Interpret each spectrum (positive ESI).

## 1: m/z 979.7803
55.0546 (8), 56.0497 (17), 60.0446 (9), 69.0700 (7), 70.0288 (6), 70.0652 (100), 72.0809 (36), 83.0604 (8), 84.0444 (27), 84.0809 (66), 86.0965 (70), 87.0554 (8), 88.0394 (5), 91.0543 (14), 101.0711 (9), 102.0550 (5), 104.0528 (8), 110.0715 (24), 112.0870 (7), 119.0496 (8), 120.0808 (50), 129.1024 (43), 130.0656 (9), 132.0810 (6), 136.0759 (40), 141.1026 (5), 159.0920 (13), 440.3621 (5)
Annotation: Low-mass fragments fit 159.0920 C10H11N2+, 141.1026 C7H13N2O+, 136.0759 C8H10NO+, 132.0810 C9H10N+, 130.0656 C9H8N+, 129.1024 C6H13N2O+, 120.0808 C8H10N+, 112.0870 C5H10N3+, 110.0715 C5H8N3+, 102.0550 C4H8NO2+, 101.0711 C4H9N2O+, 91.0543 C7H7+, 87.0554 C3H7N2O+, 86.0965 C5H12N+, 84.0809 C5H10N+, 84.0444 C4H6NO+, 83.0604 C4H7N2+, 72.0809 C4H10N+, 70.0652 C4H8N+, 70.0288 C3H4NO+, 69.0700 C5H9+, 60.0446 C2H6NO+, 56.0497 C3H6N+, 55.0546 C4H7+. Formula: undetermined. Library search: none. Eluted at 5.4 min.

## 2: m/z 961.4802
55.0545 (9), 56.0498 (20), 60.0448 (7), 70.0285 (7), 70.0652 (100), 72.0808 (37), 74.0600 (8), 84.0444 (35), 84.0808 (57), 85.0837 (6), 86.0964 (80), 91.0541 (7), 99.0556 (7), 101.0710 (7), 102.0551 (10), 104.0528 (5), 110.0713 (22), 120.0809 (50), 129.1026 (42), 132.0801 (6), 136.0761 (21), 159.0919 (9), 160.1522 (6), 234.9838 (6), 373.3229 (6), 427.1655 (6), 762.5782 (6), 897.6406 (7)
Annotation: Low-mass fragments fit 159.0919 C10H11N2+, 136.0761 C8H10NO+, 129.1026 C6H13N2O+, 120.0809 C8H10N+, 110.0713 C5H8N3+, 102.0551 C4H8NO2+, 101.0710 C4H9N2O+, 99.0556 C4H7N2O+, 91.0541 C7H7+, 86.0964 C5H12N+, 84.0808 C5H10N+, 84.0444 C4H6NO+, 74.0600 C3H8NO+, 72.0808 C4H10N+, 70.0652 C4H8N+, 70.0285 C3H4NO+, 60.0448 C2H6NO+, 56.0498 C3H6N+, 55.0545 C4H7+. Formula: undetermined. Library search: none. Eluted at 5.4 min.

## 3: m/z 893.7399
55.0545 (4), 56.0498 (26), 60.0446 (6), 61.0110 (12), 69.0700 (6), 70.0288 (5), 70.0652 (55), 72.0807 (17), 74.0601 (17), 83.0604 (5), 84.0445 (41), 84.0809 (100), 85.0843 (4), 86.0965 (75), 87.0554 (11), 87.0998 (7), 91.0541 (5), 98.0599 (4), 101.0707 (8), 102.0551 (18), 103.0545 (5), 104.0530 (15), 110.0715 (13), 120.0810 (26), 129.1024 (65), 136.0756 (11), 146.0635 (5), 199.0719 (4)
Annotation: Low-mass fragments fit 136.0756 C8H10NO+, 129.1024 C6H13N2O+, 120.0810 C8H10N+, 110.0715 C5H8N3+, 102.0551 C4H8NO2+, 101.0707 C4H9N2O+, 87.0554 C3H7N2O+, 86.0965 C5H12N+, 84.0809 C5H10N+, 84.0445 C4H6NO+, 74.0601 C3H8NO+, 72.0807 C4H10N+, 70.0652 C4H8N+, 69.0700 C5H9+, 60.0446 C2H6NO+, 56.0498 C3H6N+. Formula: undetermined. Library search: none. Eluted at 5.4 min.

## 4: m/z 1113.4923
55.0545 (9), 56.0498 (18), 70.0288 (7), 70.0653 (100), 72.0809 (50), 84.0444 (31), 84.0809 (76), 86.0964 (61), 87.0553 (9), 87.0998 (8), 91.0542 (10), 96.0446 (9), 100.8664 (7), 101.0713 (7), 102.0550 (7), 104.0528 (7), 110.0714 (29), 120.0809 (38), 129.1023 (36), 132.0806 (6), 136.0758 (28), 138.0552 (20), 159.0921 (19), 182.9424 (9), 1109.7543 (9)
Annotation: Low-mass fragments fit 159.0921 C10H11N2+, 138.0552 C7H8NO2+, 136.0758 C8H10NO+, 132.0806 C9H10N+, 129.1023 C6H13N2O+, 120.0809 C8H10N+, 110.0714 C5H8N3+, 102.0550 C4H8NO2+, 101.0713 C4H9N2O+, 96.0446 C5H6NO+, 91.0542 C7H7+, 87.0553 C3H7N2O+, 86.0964 C5H12N+, 84.0809 C5H10N+, 84.0444 C4H6NO+, 72.0809 C4H10N+, 70.0653 C4H8N+, 70.0288 C3H4NO+, 56.0498 C3H6N+, 55.0545 C4H7+. Formula: undetermined. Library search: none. Eluted at 5.4 min.

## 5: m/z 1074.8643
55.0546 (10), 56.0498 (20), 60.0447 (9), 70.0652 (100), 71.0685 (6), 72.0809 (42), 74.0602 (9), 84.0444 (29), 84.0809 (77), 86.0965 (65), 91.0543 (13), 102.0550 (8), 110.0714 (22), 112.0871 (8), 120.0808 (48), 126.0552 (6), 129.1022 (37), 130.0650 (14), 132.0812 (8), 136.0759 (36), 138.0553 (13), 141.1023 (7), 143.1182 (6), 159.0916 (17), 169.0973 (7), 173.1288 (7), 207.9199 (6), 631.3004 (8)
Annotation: Low-mass fragments fit 173.1288 C8H17N2O2+, 169.0973 C8H13N2O2+, 159.0916 C10H11N2+, 143.1182 C7H15N2O+, 141.1023 C7H13N2O+, 138.0553 C7H8NO2+, 136.0759 C8H10NO+, 132.0812 C9H10N+, 130.0650 C9H8N+, 129.1022 C6H13N2O+, 126.0552 C6H8NO2+, 120.0808 C8H10N+, 112.0871 C5H10N3+, 110.0714 C5H8N3+, 102.0550 C4H8NO2+, 91.0543 C7H7+, 86.0965 C5H12N+, 84.0809 C5H10N+, 84.0444 C4H6NO+, 74.0602 C3H8NO+, 72.0809 C4H10N+, 70.0652 C4H8N+, 60.0447 C2H6NO+, 56.0498 C3H6N+, 55.0546 C4H7+. Formula: undetermined. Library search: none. Eluted at 5.6 min.

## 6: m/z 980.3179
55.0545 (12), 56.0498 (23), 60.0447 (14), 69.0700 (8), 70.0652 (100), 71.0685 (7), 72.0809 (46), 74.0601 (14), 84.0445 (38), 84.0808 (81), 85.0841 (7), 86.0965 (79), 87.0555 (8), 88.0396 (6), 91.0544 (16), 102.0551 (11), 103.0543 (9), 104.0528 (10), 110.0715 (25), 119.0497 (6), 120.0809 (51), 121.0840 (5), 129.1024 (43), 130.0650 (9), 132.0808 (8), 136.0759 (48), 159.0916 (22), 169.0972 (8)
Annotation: Low-mass fragments fit 169.0972 C8H13N2O2+, 159.0916 C10H11N2+, 136.0759 C8H10NO+, 132.0808 C9H10N+, 130.0650 C9H8N+, 129.1024 C6H13N2O+, 120.0809 C8H10N+, 110.0715 C5H8N3+, 103.0543 C8H7+, 102.0551 C4H8NO2+, 91.0544 C7H7+, 88.0396 C3H6NO2+, 87.0555 C3H7N2O+, 86.0965 C5H12N+, 84.0808 C5H10N+, 84.0445 C4H6NO+, 74.0601 C3H8NO+, 72.0809 C4H10N+, 70.0652 C4H8N+, 69.0700 C5H9+, 60.0447 C2H6NO+, 56.0498 C3H6N+, 55.0545 C4H7+. Formula: undetermined. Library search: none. Eluted at 5.6 min.

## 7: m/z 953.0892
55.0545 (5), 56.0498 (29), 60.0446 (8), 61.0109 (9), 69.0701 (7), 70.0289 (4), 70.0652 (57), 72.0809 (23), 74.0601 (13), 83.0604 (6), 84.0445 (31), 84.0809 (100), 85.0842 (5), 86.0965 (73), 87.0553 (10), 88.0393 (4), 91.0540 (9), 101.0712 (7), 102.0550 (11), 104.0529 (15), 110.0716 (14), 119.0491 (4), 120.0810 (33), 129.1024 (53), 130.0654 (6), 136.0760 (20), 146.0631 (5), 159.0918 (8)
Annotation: Low-mass fragments fit 159.0918 C10H11N2+, 136.0760 C8H10NO+, 130.0654 C9H8N+, 129.1024 C6H13N2O+, 120.0810 C8H10N+, 110.0716 C5H8N3+, 102.0550 C4H8NO2+, 101.0712 C4H9N2O+, 91.0540 C7H7+, 87.0553 C3H7N2O+, 86.0965 C5H12N+, 84.0809 C5H10N+, 84.0445 C4H6NO+, 83.0604 C4H7N2+, 74.0601 C3H8NO+, 72.0809 C4H10N+, 70.0652 C4H8N+, 69.0701 C5H9+, 60.0446 C2H6NO+, 56.0498 C3H6N+. Formula: undetermined. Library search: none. Eluted at 5.7 min.

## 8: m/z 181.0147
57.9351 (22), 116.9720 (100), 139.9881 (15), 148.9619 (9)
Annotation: Reads as inorganic or metal-containing ion. Eluted at 5.8 min.

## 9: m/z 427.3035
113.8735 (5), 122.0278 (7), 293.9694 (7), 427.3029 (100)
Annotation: Ion formula C22H44NaO6+; adduct and structure open. Another ion of the same compound would help confirm this. Eluted at 8.3 min.

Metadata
Source: Mus musculus
MS platform: Q Exactive
Material: feces
Strain: C57BL/6J
Method: Q Exactive
Project: Hyperglycemic Gut Antibiotic Resilience
Tags: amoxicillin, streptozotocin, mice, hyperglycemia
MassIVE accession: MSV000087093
